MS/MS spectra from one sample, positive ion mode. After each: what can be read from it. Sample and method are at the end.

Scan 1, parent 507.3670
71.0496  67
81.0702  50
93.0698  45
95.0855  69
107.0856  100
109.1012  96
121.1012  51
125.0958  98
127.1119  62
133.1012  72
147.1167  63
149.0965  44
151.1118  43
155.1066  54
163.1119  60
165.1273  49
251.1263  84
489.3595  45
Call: Ion C30H51O6+, likely [M+H]+ of C30H50O6; structure open. Likely class: Prenol lipids. RT 3.8 min.
Structure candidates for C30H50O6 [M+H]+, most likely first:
C=C(C)C1CCC(C)(C2CCC3(C)OC(C(=C)CCC(O)C4(C)CCC(C(C)(C)O)O4)CCC3O2)O1 0.07
C=C(C)C1CCC(C)(C2CCC3(C)OC(C(C)=CCC4OC(C(C)(C)O)CCC4(C)O)CCC3O2)O1 0.04
none of these 0.89
Peaks:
489.3595 C30H49O5+ loss of H2O
165.1273 C11H17O+
163.1119 C11H15O+
155.1066 C9H15O2+
151.1118 C10H15O+
149.0965 C10H13O+
147.1167 C11H15+
133.1012 C10H13+
127.1119 C8H15O+
125.0958 C8H13O+
121.1012 C9H13+
109.1012 C8H13+
107.0856 C8H11+
95.0855 C7H11+
93.0698 C7H9+
81.0702 C6H9+
71.0496 C4H7O+

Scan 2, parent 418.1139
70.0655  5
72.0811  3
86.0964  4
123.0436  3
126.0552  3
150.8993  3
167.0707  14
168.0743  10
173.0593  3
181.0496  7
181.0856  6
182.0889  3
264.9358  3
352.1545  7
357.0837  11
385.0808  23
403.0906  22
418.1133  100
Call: Ion C20H20NO9+, likely [M+H]+ of C20H19NO9; structure open. This scan alone may not settle the call. RT 2.8 min.
Peaks:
418.1133 precursor
403.0906 C19H17NO9+•
385.0808 C19H15NO8+•
357.0837 C18H15NO7+•
181.0856 C10H13O3+
181.0496 C9H9O4+
173.0593 C11H9O2+
167.0707 C9H11O3+
126.0552 C6H8NO2+
123.0436 C7H7O2+
86.0964 C5H12N+
72.0811 C4H10N+
70.0655 C4H8N+

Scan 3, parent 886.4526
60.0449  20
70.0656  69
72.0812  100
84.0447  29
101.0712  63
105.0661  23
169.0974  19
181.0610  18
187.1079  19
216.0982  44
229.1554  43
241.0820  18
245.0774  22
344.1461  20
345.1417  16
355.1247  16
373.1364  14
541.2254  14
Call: By mass alone: 169.0974 C8H13N2O2+, 105.0661 C3H9N2O2+, 101.0712 C4H9N2O+, 84.0447 C4H6NO+, 72.0812 C4H10N+, 70.0656 C4H8N+, 60.0449 C2H6NO+. Possible markers: 84.0447 (glutamate or glutamine fragment), 70.0656 (proline immonium). Formula: undetermined. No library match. RT 2.6 min.

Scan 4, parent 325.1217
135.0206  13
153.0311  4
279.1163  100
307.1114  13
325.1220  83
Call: Tentative composition C15H21N2O4S+. This spectrum alone may not be enough to confirm it. RT 4.0 min.
Peaks:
325.1220 precursor
307.1114 C15H19N2O3S+ loss of H2O
279.1163 C14H19N2O2S+ loss of CH2O2

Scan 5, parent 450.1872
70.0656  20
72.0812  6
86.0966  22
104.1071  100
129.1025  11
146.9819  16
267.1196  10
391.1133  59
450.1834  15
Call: A weak lead: LPC 9:1;O2, C17H34NO9P, [M+Na]+. RT 2.5 min.
Peaks:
450.1834 precursor
391.1133 C14H25NaO9P+ loss of C3H9N
267.1196 C12H20NaO5+ loss of C5H14NO4P
146.9819 C2H5NaO4P+
104.1071 C5H14NO+
86.0966 C5H12N+
72.0812 C4H10N+
70.0656 C4H8N+

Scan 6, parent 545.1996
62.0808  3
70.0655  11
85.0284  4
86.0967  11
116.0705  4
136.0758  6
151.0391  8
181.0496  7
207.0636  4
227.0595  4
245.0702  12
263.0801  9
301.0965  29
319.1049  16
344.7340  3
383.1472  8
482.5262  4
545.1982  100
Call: Neutral losses: C6H10O5 to 383.1472. By mass alone: 136.0758 C8H10NO+, 116.0705 C5H10NO2+, 86.0967 C5H12N+, 85.0284 C4H5O2+, 70.0655 C4H8N+. Possible markers: 136.0758 (tyrosine immonium), 86.0967 (leucine or isoleucine immonium), 70.0655 (proline immonium). Formula: undetermined. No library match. RT 2.7 min.

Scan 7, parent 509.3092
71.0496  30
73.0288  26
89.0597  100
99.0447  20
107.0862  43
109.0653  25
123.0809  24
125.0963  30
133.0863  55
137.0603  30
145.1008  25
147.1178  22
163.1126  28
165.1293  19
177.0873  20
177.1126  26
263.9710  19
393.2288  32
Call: By mass alone: 145.1008 C11H13+, 137.0603 C8H9O2+, 133.0863 C6H13O3+, 125.0963 C8H13O+, 123.0809 C8H11O+, 109.0653 C7H9O+, 107.0862 C8H11+, 99.0447 C5H7O2+, 89.0597 C4H9O2+, 73.0288 C3H5O2+, 71.0496 C4H7O+. Possible markers: 133.0863 (polyethylene glycol unit), 89.0597 (polyethylene glycol unit). Formula: undetermined. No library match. RT 3.7 min.

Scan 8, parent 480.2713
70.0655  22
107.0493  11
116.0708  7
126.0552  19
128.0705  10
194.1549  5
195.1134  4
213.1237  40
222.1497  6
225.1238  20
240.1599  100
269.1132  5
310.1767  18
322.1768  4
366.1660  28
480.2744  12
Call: By mass alone: 128.0705 C6H10NO2+, 126.0552 C6H8NO2+, 116.0708 C5H10NO2+, 107.0493 C7H7O+, 70.0655 C4H8N+. Possible markers: 70.0655 (proline immonium). Ranked ion formulas (unconfirmed): C24H38N3O7+ (97% of fragment height). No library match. RT 3.0 min.

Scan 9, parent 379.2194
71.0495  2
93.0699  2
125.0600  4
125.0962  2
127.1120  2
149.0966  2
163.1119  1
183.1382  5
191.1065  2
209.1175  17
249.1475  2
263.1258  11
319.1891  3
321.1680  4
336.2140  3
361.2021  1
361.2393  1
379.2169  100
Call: Neutral losses: HNCO to 336.2140. By mass alone: 163.1119 C11H15O+, 149.0966 C10H13O+, 127.1120 C8H15O+, 125.0962 C8H13O+, 125.0600 C7H9O2+, 93.0699 C7H9+, 71.0495 C4H7O+. Ranked ion formulas (unconfirmed): C15H31N4O7+ (82% of fragment height). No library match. RT 3.3 min.

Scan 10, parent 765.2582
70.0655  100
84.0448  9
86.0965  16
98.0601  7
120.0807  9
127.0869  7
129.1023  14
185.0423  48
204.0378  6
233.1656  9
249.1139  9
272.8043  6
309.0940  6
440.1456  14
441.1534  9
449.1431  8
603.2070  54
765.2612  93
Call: Neutral losses: C6H10O5 to 603.2070. By mass alone: 129.1023 C6H13N2O+, 127.0869 C6H11N2O+, 120.0807 C8H10N+, 98.0601 C5H8NO+, 86.0965 C5H12N+, 84.0448 C4H6NO+, 70.0655 C4H8N+. Possible markers: 86.0965 (leucine or isoleucine immonium), 70.0655 (proline immonium). Formula: undetermined. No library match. RT 2.6 min.

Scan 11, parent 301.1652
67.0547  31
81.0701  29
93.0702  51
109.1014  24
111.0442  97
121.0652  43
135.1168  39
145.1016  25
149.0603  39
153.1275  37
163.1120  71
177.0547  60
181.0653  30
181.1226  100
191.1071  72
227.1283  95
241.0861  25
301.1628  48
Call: Tentative composition C15H25O6+. RT 3.0 min.
Peaks:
301.1628 precursor
227.1283 C12H19O4+ loss of C3H6O2
191.1071 C12H15O2+ loss of C3H10O4
181.1226 C11H17O2+ loss of C4H8O4
163.1120 C11H15O+ loss of C4H10O5
153.1275 C10H17O+ loss of C5H8O5
149.0603 C9H9O2+ loss of C6H16O4
145.1016 C11H13+ loss of C4H12O6
135.1168 C10H15+ loss of C5H10O6
121.0652 C8H9O+ loss of C7H16O5
111.0442 C6H7O2+ loss of C9H18O4
109.1014 C8H13+ loss of C7H12O6
93.0702 C7H9+
81.0701 C6H9+
67.0547 C5H7+

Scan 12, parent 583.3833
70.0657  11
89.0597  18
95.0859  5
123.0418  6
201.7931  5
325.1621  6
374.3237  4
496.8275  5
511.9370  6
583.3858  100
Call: By mass alone: 95.0859 C7H11+, 89.0597 C4H9O2+, 70.0657 C4H8N+. Possible markers: 89.0597 (polyethylene glycol unit), 70.0657 (proline immonium). Formula: undetermined. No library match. RT 3.3 min.

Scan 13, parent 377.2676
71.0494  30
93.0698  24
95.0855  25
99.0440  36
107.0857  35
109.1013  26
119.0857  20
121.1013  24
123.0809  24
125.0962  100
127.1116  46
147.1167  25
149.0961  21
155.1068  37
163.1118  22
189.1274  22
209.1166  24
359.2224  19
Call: Ranked ion formulas (unconfirmed): C23H37O4+ (91% of fragment height). If C23H37O4+: peaks explained: 209.1166 C12H17O3+, 189.1274 C13H17O+, 163.1118 C11H15O+, 155.1068 C9H15O2+, 149.0961 C10H13O+, 147.1167 C11H15+, 127.1116 C8H15O+, 125.0962 C8H13O+, 123.0809 C8H11O+, 121.1013 C9H13+, 119.0857 C9H11+, 109.1013 C8H13+, 107.0857 C8H11+, 99.0440 C5H7O2+, 95.0855 C7H11+, 93.0698 C7H9+, 71.0494 C4H7O+. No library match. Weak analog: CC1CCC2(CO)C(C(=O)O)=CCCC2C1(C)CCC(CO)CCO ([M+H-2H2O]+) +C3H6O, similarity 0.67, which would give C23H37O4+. RT 3.7 min.

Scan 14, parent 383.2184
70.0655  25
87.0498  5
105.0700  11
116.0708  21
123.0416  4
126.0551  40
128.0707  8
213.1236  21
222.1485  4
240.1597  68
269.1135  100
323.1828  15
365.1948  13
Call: Ranked ion formulas (unconfirmed): C19H31N2O6+ (76% of fragment height). If right, neutral C19H30N2O6, [M+H]+. If C19H31N2O6+: fragment formulas: 269.1135 C12H17N2O5+, 240.1597 C13H22NO3+, 222.1485 C13H20NO2+, 213.1236 C10H17N2O3+, 128.0707 C6H10NO2+, 126.0551 C6H8NO2+, 116.0708 C5H10NO2+, 105.0700 C8H9+, 70.0655 C4H8N+. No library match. RT 2.8 min.

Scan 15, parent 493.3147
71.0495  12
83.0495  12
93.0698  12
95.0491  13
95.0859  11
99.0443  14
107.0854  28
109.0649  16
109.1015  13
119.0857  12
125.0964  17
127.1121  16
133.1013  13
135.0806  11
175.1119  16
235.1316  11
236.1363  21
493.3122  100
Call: By mass alone: 135.0806 C9H11O+, 133.1013 C10H13+, 127.1121 C8H15O+, 125.0964 C8H13O+, 119.0857 C9H11+, 109.1015 C8H13+, 109.0649 C7H9O+, 107.0854 C8H11+, 99.0443 C5H7O2+, 95.0859 C7H11+, 95.0491 C6H7O+, 93.0698 C7H9+, 83.0495 C5H7O+, 71.0495 C4H7O+. Formula: undetermined. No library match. RT 4.0 min.

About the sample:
Species: Homo sapiens
Acquired on: Q Exactive
Material: saliva swab
Time: day 33
Clinical group: Staphylococcus aureus device infection
Treatment: bacteriophage therapy with antibiotics
Extract: methanol-water (4:1)
Method: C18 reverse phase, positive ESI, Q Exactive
Dataset: Bacteriophage
